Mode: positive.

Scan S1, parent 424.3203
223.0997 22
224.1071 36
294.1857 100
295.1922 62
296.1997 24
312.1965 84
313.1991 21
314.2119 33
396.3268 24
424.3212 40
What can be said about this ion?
Neutral losses: CO to 396.3268. Tentative formulas, best first: C28H42NO2+ (77% of fragment height). Assuming C28H42NO2+: fragment formulas: 396.3268 C27H42NO+, 314.2119 C20H28NO2+, 312.1965 C20H26NO2+, 294.1857 C20H24NO+, 224.1071 C15H14NO+. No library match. Retention 2159 s.

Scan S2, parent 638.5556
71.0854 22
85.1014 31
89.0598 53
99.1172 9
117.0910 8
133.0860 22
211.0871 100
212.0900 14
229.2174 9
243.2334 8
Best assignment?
C35H76NO8+; most likely C35H72O8 as [M+NH4]+. No structure assigned. Likely class: Organooxygen compounds. (p = 0.95). Retention 2304 s.
Possible structures for C35H72O8 [M+NH4]+ (probability): 0.13 CCCCCCCCCCCOCCOCCOCCOCCOCCOCCOCCOCCCCCCCCCC (in silico) | 0.87 something else
Assigned peaks: m/z 243.2334 C15H31O2+ | m/z 229.2174 C14H29O2+ | m/z 117.0910 C6H13O2+ | m/z 99.1172 C7H15+ | m/z 85.1014 C6H13+ | m/z 71.0854 C5H11+

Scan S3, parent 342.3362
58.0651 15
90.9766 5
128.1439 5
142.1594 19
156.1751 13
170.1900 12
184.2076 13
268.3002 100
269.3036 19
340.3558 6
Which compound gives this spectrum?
C21H44NO2+; most likely C21H43NO2 as [M+H]+. No structure assigned. (p = 0.80). Retention 2192 s.
Assigned peaks: m/z 268.3002 C18H38N+ (C3H6O2 lost) | m/z 170.1900 C11H24N+ (C10H20O2 lost) | m/z 156.1751 C10H22N+ (C11H22O2 lost) | m/z 142.1594 C9H20N+ | m/z 128.1439 C8H18N+ | m/z 58.0651 C3H8N+

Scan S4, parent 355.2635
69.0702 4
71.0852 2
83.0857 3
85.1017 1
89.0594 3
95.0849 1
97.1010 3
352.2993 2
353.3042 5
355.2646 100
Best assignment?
Fragments with one fitting formula: 97.1010 C7H13+, 95.0849 C7H11+, 89.0594 C4H9O2+, 85.1017 C6H13+, 83.0857 C6H11+, 71.0852 C5H11+, 69.0702 C5H9+. Possible markers: 89.0594 (polyethylene glycol unit). Formula: undetermined. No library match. Retention 2023 s.

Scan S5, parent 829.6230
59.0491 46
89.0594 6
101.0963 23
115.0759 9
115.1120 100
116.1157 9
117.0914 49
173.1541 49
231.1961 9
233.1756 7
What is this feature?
Ion formula C43H89O14+; adduct and structure open. Likely class: Organooxygen compounds. A better scan would help confirm this. (p = 0.91). Retention 1880 s.
Assigned peaks: m/z 233.1756 C12H25O4+ | m/z 231.1961 C13H27O3+ | m/z 173.1541 C10H21O2+ | m/z 117.0914 C6H13O2+ | m/z 115.1120 C7H15O+ | m/z 115.0759 C6H11O2+ | m/z 101.0963 C6H13O+ | m/z 89.0594 C4H9O2+ | m/z 59.0491 C3H7O+

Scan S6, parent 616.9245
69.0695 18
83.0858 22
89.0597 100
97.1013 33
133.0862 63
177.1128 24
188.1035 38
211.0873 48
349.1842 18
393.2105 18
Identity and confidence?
Fragments with one fitting formula: 133.0862 C6H13O3+, 97.1013 C7H13+, 89.0597 C4H9O2+, 83.0858 C6H11+, 69.0695 C5H9+. Possible markers: 133.0862 (polyethylene glycol unit), 89.0597 (polyethylene glycol unit). Formula: undetermined. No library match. Retention 1939 s.

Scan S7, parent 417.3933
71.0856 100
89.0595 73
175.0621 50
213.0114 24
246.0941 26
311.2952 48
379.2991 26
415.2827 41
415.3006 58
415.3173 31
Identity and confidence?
Ion formula probably C25H53O4+. Retention 2212 s.

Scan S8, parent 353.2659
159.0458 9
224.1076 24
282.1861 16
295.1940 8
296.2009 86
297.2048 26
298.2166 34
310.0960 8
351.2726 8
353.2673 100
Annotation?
Ion formula probably C19H38NaO4+. This spectrum alone may not be enough to confirm it. Much of the strong signal is not assigned to this ion. Retention 1857 s.

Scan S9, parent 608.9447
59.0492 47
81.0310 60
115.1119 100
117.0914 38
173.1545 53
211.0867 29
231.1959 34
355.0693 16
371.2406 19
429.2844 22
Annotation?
Fragments with one fitting formula: 173.1545 C10H21O2+, 117.0914 C6H13O2+, 115.1119 C7H15O+, 59.0492 C3H7O+. Formula: undetermined. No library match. Retention 2339 s.

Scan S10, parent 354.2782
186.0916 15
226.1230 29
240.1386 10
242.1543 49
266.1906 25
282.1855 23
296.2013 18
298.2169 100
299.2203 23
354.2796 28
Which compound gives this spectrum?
C24H36NO+; most likely C24H35NO as [M+H]+. No structure assigned. (p = 0.82). Retention 1980 s.
Assigned peaks: m/z 354.2796 C24H36NO+ precursor | m/z 298.2169 C20H28NO+ (C4H8 lost) | m/z 296.2013 C20H26NO+ (C4H10 lost) | m/z 282.1855 C19H24NO+ (C5H12 lost) | m/z 266.1906 C19H24N+ (C5H12O lost) | m/z 242.1543 C16H20NO+ (C8H16 lost) | m/z 240.1386 C16H18NO+ (C8H18 lost) | m/z 226.1230 C15H16NO+ (C9H20 lost) | m/z 186.0916 C12H12NO+ (C12H24 lost)

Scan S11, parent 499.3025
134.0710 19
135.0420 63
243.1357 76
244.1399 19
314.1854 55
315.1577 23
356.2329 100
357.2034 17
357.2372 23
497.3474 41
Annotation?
Fragments with one fitting formula: 134.0710 C7H8N3+. Formula: undetermined. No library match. Retention 1871 s.

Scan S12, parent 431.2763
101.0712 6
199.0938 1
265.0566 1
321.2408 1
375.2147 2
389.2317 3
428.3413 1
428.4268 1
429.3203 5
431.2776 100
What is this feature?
Neutral losses: C3H6 to 389.2317, C4H8 to 375.2147. Fragments with one fitting formula: 101.0712 C4H9N2O+. Formula: undetermined. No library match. Retention 1849 s.

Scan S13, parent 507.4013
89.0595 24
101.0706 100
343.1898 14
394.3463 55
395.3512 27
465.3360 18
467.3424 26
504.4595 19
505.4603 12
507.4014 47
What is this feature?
Fragments with one fitting formula: 101.0706 C4H9N2O+, 89.0595 C4H9O2+. Possible markers: 89.0595 (polyethylene glycol unit). Formula: undetermined. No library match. Retention 2314 s.

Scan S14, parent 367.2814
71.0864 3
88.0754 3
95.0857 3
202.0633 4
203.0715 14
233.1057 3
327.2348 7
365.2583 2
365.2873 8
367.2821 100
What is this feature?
Fragments with one fitting formula: 95.0857 C7H11+, 88.0754 C4H10NO+, 71.0864 C5H11+. Formula: undetermined. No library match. Retention 1935 s.

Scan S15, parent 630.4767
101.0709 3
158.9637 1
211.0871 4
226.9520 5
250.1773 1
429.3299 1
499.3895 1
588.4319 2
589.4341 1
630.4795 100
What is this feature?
Neutral losses: C3H6 to 588.4319. Fragments with one fitting formula: 101.0709 C4H9N2O+. Formula: undetermined. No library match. Retention 2364 s.

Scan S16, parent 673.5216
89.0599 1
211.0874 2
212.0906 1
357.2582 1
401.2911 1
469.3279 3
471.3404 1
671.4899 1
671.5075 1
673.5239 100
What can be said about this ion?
Fragments with one fitting formula: 89.0599 C4H9O2+. Possible markers: 89.0599 (polyethylene glycol unit). Formula: undetermined. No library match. Retention 2234 s.

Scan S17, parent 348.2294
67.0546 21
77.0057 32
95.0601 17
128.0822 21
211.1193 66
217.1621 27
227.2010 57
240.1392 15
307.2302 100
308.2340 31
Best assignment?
Fragments with one fitting formula: 128.0822 C5H10N3O+, 95.0601 C5H7N2+, 67.0546 C5H7+. Formula: undetermined. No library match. Retention 1861 s.

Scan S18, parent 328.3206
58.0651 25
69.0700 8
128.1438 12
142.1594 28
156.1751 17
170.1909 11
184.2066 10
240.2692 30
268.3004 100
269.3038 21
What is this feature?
C20H42NO2+; most likely C20H41NO2 as [M+H]+. No structure assigned. (p = 0.77). Retention 2116 s.
Assigned peaks: m/z 268.3004 C18H38N+ (C2H4O2 lost) | m/z 240.2692 C16H34N+ (C4H8O2 lost) | m/z 184.2066 C12H26N+ (C8H16O2 lost) | m/z 170.1909 C11H24N+ (C9H18O2 lost) | m/z 156.1751 C10H22N+ (C10H20O2 lost) | m/z 142.1594 C9H20N+ (C11H22O2 lost) | m/z 128.1438 C8H18N+ | m/z 69.0700 C5H9+ | m/z 58.0651 C3H8N+

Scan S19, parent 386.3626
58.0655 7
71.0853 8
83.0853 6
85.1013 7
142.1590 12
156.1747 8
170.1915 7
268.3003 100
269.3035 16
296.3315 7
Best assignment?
C23H48NO3+; most likely C23H47NO3 as [M+H]+. No structure assigned. (p = 0.89). Retention 2342 s.
Assigned peaks: m/z 296.3315 C20H42N+ (C3H6O3 lost) | m/z 268.3003 C18H38N+ (C5H10O3 lost) | m/z 170.1915 C11H24N+ | m/z 156.1747 C10H22N+ | m/z 142.1590 C9H20N+ | m/z 85.1013 C6H13+ | m/z 83.0853 C6H11+ | m/z 71.0853 C5H11+ | m/z 58.0655 C3H8N+

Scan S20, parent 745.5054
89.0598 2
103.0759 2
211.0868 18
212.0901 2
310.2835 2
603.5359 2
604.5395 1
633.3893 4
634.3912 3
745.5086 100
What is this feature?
Fragments with one fitting formula: 103.0759 C5H11O2+, 89.0598 C4H9O2+. Formula: undetermined. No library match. Retention 1874 s.

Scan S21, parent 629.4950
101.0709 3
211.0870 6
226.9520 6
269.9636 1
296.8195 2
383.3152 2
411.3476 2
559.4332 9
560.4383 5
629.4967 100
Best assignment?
Fragments with one fitting formula: 101.0709 C4H9N2O+. Formula: undetermined. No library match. Retention 2356 s.

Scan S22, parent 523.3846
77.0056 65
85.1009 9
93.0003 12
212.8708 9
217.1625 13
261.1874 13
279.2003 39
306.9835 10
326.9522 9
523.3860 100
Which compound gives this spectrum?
Fragments with one fitting formula: 85.1009 C6H13+. Formula: undetermined. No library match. Retention 2125 s.

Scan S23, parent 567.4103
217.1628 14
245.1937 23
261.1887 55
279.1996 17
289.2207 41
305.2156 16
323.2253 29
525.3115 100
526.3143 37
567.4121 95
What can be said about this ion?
Formula: undetermined. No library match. Retention 2101 s.

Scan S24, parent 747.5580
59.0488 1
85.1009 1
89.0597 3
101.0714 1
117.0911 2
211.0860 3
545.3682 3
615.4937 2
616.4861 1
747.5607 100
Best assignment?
Fragments with one fitting formula: 117.0911 C6H13O2+, 101.0714 C4H9N2O+, 89.0597 C4H9O2+, 85.1009 C6H13+, 59.0488 C3H7O+. Possible markers: 89.0597 (polyethylene glycol unit). Formula: undetermined. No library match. Retention 2138 s.

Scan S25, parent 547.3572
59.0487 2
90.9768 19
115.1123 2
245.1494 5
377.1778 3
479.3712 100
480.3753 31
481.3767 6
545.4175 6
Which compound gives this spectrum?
Tentative formulas, best first: C29H56O5PS+ (71% of fragment height). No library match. Retention 2153 s.

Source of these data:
Sample origin: Pseudomonas fluorescens
MS platform: maXis
Preparation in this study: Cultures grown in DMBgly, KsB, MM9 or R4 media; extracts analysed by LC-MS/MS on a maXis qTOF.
Medium: DMBgly
Strain: Pf0-1 LK194 Gac+
Project: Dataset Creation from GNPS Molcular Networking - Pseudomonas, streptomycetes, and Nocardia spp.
Keywords: paired omics, Pseudomonas, Nocardia, Streptomycetes
